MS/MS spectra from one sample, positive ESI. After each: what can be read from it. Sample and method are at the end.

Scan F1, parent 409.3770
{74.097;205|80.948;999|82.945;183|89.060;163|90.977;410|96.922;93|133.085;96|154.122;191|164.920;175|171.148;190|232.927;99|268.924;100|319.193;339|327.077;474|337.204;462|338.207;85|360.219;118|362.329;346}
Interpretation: Small ions: 89.060 C4H9O2+, 74.097 C4H12N+. Often a marker: 89.060 (polyethylene glycol unit); isomers are possible. Retention 5.1 min.

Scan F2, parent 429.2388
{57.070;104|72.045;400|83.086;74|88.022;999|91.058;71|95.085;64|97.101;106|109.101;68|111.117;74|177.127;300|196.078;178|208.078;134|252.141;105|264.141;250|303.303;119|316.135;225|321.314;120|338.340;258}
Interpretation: Small ions: 111.117 C8H15+, 109.101 C8H13+, 97.101 C7H13+, 95.085 C7H11+, 83.086 C6H11+, 72.045 C3H6NO+, 57.070 C4H9+. Retention 5.1 min.

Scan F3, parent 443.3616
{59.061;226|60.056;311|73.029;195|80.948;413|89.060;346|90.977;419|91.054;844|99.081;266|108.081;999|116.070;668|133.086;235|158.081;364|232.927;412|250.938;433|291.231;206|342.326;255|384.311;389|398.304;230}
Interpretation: Precursor loses C2H7N to 398.304. Small ions: 116.070 C5H10NO2+, 108.081 C7H10N+, 99.081 C6H11O+, 91.054 C7H7+, 89.060 C4H9O2+, 73.029 C3H5O2+, 59.061 C2H7N2+. Often a marker: 91.054 (benzyl or tropylium), 89.060 (polyethylene glycol unit); isomers are possible. Retention 4.9 min.

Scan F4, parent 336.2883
{69.070;128 "C5H9+"|71.086;189 "C5H11+"|81.070;211 "C6H9+"|83.086;173 "C6H11+"|90.977;999|95.086;312 "C7H11+"|97.101;204 "C7H13+"|99.080;210 "C6H11O+"|109.101;254 "C8H13+"|114.091;119 "C6H12NO+"|121.101;157|123.117;165|135.116;127 "C10H15+"|238.216;633 "C15H28NO+ loss of C6H10O"|281.152;171|291.231;390 "C19H31O2+ loss of C2H7N"|319.298;125|336.289;207 "precursor"}
Interpretation: Tentative composition C21H38NO2+. This scan alone may not settle the call. (p = 0.89). Retention 5.0 min.

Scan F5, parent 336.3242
{71.086;277 "C5H11+"|72.045;120 "C3H6NO+"|81.070;164 "C6H9+"|83.086;125 "C6H11+"|90.977;200|95.086;218 "C7H11+"|97.101;113 "C7H13+"|99.080;341 "C6H11O+"|109.101;168 "C8H13+"|114.091;137 "C6H12NO+"|128.107;134 "C7H14NO+"|142.122;126 "C8H16NO+ loss of C14H26"|165.127;142 "C11H17O+ loss of C11H25N"|212.164;146|238.216;999 "C15H28NO+ loss of C7H14"|239.219;145|291.231;712|292.234;120}
Interpretation: Likely formula C22H41NO ([M+H]+, ion C22H42NO+). (p = 0.72). Retention 4.7 min.

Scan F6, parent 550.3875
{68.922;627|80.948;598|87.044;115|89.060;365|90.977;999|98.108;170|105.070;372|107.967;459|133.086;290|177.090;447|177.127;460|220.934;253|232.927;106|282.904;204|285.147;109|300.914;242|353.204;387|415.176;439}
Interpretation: Small ions: 105.070 C8H9+, 89.060 C4H9O2+, 87.044 C4H7O2+. Often a marker: 89.060 (polyethylene glycol unit); isomers are possible. Retention 4.9 min.

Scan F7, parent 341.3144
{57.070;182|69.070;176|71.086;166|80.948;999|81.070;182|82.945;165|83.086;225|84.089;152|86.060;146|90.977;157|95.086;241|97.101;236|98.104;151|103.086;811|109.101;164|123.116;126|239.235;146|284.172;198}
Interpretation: Small ions: 109.101 C8H13+, 103.086 C4H11N2O+, 97.101 C7H13+, 95.086 C7H11+, 86.060 C4H8NO+, 83.086 C6H11+, 81.070 C6H9+, 71.086 C5H11+, 69.070 C5H9+, 57.070 C4H9+. Retention 5.0 min.

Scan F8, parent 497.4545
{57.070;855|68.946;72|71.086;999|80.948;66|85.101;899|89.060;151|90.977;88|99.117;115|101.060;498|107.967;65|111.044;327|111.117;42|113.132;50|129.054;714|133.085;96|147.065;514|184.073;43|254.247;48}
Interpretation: Tentative formulas, best first: C31H61O4+, score 0.87. The first would be C31H60O4 as [M+H]+. Under C31H61O4+: peaks explained: 147.065 C6H11O4+, 129.054 C6H9O3+, 113.132 C8H17+, 111.117 C8H15+, 111.044 C6H7O2+, 101.060 C5H9O2+, 99.117 C7H15+, 85.101 C6H13+, 71.086 C5H11+, 57.070 C4H9+. Retention 4.7 min.

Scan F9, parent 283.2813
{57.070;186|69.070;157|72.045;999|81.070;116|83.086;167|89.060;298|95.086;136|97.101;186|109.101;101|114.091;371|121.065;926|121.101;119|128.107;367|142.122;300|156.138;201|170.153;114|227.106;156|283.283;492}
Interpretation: Small ions: 83.086 C6H11+, 81.070 C6H9+, 72.045 C3H6NO+, 69.070 C5H9+, 57.070 C4H9+. Retention 4.9 min.

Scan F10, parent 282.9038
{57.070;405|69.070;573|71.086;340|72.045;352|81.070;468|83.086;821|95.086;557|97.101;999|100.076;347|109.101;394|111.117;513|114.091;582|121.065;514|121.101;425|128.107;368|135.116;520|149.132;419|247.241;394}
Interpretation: Small ions: 81.070 C6H9+, 72.045 C3H6NO+, 71.086 C5H11+, 69.070 C5H9+, 57.070 C4H9+. Retention 5.1 min.

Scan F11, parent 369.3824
{86.097;20|90.977;46|107.967;23|232.927;43|250.938;34|324.325;999 "C21H42NO+ loss of C2H7N"|325.328;206|327.077;239|328.080;44|369.383;301 "precursor"}
Interpretation: Likely formula C23H48N2O ([M+H]+, ion C23H49N2O+). This scan alone may not settle the call. (p = 0.78). Retention 4.7 min.
Possible structures for C23H48N2O [M+H]+ (probability): Stearamidopropyl dimethylamine, CCCCCCCCCCCCCCCCCC(=O)NCCCN(C)C, p=0.34; N-[3-(dimethylamino)propyl]-16-methylheptadecanamide, CC(C)CCCCCCCCCCCCCCC(=O)NCCCN(C)C, p=0.11; none of these, p=0.55

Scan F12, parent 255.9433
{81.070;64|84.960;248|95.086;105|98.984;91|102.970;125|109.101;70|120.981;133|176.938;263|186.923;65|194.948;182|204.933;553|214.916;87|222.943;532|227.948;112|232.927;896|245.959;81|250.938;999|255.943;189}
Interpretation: Likely inorganic or metal-containing ion. (p = 0.80). Retention 4.8 min.

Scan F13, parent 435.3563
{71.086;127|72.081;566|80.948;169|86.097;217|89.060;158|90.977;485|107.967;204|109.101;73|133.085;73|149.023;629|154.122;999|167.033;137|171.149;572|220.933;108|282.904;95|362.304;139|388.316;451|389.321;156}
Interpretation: Small ions: 109.101 C8H13+, 89.060 C4H9O2+, 86.097 C5H12N+, 72.081 C4H10N+, 71.086 C5H11+. Often a marker: 89.060 (polyethylene glycol unit), 86.097 (leucine or isoleucine immonium); isomers are possible. Retention 4.7 min.

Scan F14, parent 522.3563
{80.948;116|89.060;100|90.977;68|105.070;47 "C8H9+"|107.967;54|120.057;61|121.065;202 "C8H9O+"|133.064;47 "C9H9O+"|133.086;48|147.080;90 "C10H11O+"|165.091;82 "C10H13O2+"|177.091;824 "C11H13O2+"|177.127;999 "C12H17O+"|178.094;72|178.131;79|241.122;178 "C16H17O2+"|285.148;271 "C18H21O3+"|286.151;47}
Interpretation: Likely formula C33H44O4 ([M+NH4]+, ion C33H48NO4+). Likely class: Benzene and substituted derivatives. This scan alone may not settle the call. (p = 0.89). Retention 4.8 min.
Possible structures for C33H44O4 [M+NH4]+ (probability): Cc1cc(Cc2cc(C)cc(C(C)(C)C)c2O)c(OCCO)c(Cc2cc(C)cc(C(C)(C)C)c2O)c1 (in silico), p=0.15; none of these, p=0.85

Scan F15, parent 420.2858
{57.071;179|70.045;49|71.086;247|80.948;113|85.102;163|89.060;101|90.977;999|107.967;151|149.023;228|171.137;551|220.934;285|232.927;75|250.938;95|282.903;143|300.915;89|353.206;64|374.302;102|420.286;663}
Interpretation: The ion is C26H39NNaO2+. This ion alone may not settle the call. Retention 4.9 min.

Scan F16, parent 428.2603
{57.070;79 "C4H9+"|72.045;404 "C3H6NO+"|88.022;999 "C3H6NS+"|95.086;34|97.101;46 "C7H13+"|177.127;281 "C12H17O+"|196.078;182 "C10H14NOS+"|208.078;150 "C11H14NOS+"|252.141;95 "C14H22NOS+ loss of C12H16O"|264.141;251 "C15H22NOS+ loss of C11H16O"|265.143;35|303.304;35|316.136;254 "C18H22NO2S+ loss of C8H16"|317.138;40|321.314;52|324.325;47|338.340;102|372.199;62 "C22H30NO2S+ loss of C4H8"}
Interpretation: Likely formula C26H37NO2S ([M+H]+, ion C26H38NO2S+). Likely class: Benzene and substituted derivatives. (p = 0.80). Retention 5.1 min.
Possible structures for C26H37NO2S [M+H]+ (probability): Cc1cc(Cc2cc(C)cc(C(C)(C)C)c2OC(=S)N(C)C)c(O)c(C(C)(C)C)c1 (in silico), p=0.19; none of these, p=0.81

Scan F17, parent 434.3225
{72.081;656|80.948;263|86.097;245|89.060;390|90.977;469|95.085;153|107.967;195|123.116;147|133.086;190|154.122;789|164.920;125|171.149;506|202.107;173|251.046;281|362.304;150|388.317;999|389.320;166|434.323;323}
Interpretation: Precursor loses CH2O2 to 388.317. Small ions: 95.085 C7H11+, 89.060 C4H9O2+, 86.097 C5H12N+, 72.081 C4H10N+. Often a marker: 89.060 (polyethylene glycol unit), 86.097 (leucine or isoleucine immonium); isomers are possible. Retention 4.7 min.

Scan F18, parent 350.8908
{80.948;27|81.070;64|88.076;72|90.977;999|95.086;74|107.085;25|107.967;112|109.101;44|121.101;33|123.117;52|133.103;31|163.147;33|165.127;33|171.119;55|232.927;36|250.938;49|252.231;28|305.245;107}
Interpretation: Likely inorganic or metal-containing ion. This scan alone may not settle the call. (p = 0.78). Retention 5.0 min.

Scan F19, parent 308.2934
{69.070;771 "C5H9+"|72.045;884 "C3H6NO+"|80.948;305|81.070;720 "C6H9+"|83.086;897 "C6H11+"|90.977;399|95.086;934 "C7H11+"|97.101;754 "C7H13+"|109.101;739 "C8H13+ loss of C12H25NO"|111.117;311 "C8H15+ loss of C12H23NO"|114.091;527 "C6H12NO+ loss of C14H26"|123.117;380|128.107;648 "C7H14NO+ loss of C13H24"|142.122;661 "C8H16NO+ loss of C12H22"|156.138;480 "C9H18NO+ loss of C11H20"|256.904;437|274.913;379|308.293;999 "precursor"}
Interpretation: A weak lead: FA 18:2 amide of dimethylamine, C20H37NO, [M+H]+. (p = 0.58). Retention 4.7 min.

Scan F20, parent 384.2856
{57.070;173 "C4H9+"|69.070;176 "C5H9+"|71.086;159 "C5H11+"|81.070;288 "C6H9+"|83.086;395 "C6H11+"|95.086;280 "C7H11+"|97.101;483 "C7H13+"|99.092;202|109.101;260 "C8H13+"|111.117;277 "C8H15+"|114.091;178 "C6H12NO+"|121.101;160|135.116;254 "C10H15+"|149.132;216 "C11H17+"|303.303;194 "C22H39+ loss of CNNaO2"|324.325;999|338.340;252|384.286;358 "precursor"}
Interpretation: The ion is C23H39NNaO2+. Likely class: Pyrrolidines. This ion alone may not settle the call. (p = 0.96). Retention 5.1 min.

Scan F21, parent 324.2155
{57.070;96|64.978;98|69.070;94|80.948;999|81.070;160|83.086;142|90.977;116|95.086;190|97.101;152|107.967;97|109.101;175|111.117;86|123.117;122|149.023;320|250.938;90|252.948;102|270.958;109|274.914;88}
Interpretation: Tentative composition C18H30NO4+. Retention 4.7 min.

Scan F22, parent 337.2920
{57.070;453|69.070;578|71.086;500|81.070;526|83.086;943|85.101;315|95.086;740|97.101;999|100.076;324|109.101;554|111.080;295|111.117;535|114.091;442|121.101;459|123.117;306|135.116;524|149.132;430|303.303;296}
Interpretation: Tentative composition C21H38NO2+. What was isolated is the M+1 isotope of that ion. (p = 0.53). Retention 4.8 min.

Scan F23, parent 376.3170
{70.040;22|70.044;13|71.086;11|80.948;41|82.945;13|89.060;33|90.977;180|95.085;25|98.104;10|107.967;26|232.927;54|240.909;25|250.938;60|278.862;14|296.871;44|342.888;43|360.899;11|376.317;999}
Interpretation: Tentative composition C22H43NNaO2+. This ion alone may not settle the call. Retention 4.7 min.

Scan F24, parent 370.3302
{57.070;126 "C4H9+"|71.086;199 "C5H11+"|88.076;467 "C4H10NO+"|89.060;248|90.977;167|91.058;157|101.060;346 "C5H9O2+"|106.086;981 "C4H12NO2+"|111.044;275 "C6H7O2+"|129.054;679 "C6H9O3+"|147.065;899|232.927;192|250.938;198|309.277;130 "C20H37O2+ loss of C2H7NO"|324.325;412 "C21H42NO+ loss of CH2O2"|325.329;102|327.077;999|328.080;237}
Interpretation: The ion is C22H44NO3+. (p = 1.00). Retention 4.8 min.

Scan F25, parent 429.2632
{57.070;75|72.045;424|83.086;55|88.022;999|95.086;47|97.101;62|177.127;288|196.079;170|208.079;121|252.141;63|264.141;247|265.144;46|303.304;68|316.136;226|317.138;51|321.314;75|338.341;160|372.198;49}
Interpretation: Likely formula C26H37NO2S ([M+H]+, ion C26H38NO2S+). What was isolated is the M+1 isotope of that ion. (p = 0.70). Retention 5.1 min.

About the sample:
Organism: Mus musculus
Mass spectrometer: Q Exactive Plus
Treatment: imidacloprid
Strain: Neuro-2a
Material: cells
Data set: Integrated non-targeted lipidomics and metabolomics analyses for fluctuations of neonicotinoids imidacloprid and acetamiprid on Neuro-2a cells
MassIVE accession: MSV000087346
